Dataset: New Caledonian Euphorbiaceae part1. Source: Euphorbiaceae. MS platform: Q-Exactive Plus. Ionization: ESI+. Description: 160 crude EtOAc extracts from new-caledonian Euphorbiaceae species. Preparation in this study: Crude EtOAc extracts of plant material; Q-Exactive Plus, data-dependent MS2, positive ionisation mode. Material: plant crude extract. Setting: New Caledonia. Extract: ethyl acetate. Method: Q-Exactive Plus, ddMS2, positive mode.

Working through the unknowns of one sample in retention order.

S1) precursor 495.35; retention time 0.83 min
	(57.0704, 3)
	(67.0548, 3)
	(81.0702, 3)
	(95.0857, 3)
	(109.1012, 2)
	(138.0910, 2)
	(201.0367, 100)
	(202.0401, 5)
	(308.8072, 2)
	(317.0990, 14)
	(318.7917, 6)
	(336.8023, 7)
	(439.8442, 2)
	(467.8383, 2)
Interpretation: Unknown.

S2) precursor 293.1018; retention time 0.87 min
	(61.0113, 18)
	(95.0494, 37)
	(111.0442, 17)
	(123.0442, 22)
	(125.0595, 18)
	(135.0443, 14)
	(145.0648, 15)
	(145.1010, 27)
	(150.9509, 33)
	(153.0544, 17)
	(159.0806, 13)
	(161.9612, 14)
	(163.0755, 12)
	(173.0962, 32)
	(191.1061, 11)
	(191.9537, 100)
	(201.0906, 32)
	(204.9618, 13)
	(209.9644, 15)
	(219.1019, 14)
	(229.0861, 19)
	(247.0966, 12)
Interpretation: Fragments with one fitting formula: 153.0544 C8H9O3+, 145.1010 C11H13+, 125.0595 C7H9O2+, 123.0442 C7H7O2+, 111.0442 C6H7O2+, 95.0494 C6H7O+.

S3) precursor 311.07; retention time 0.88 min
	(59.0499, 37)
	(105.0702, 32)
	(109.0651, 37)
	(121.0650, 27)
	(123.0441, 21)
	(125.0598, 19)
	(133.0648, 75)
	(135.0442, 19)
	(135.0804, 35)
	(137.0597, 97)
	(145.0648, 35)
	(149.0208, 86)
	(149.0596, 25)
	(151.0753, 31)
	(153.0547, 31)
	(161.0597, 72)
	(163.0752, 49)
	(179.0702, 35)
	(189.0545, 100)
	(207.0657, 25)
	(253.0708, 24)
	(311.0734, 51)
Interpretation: Fragments with one fitting formula: 153.0547 C8H9O3+, 151.0753 C9H11O2+, 137.0597 C8H9O2+, 135.0804 C9H11O+, 125.0598 C7H9O2+, 123.0441 C7H7O2+, 121.0650 C8H9O+, 109.0651 C7H9O+, 105.0702 C8H9+.
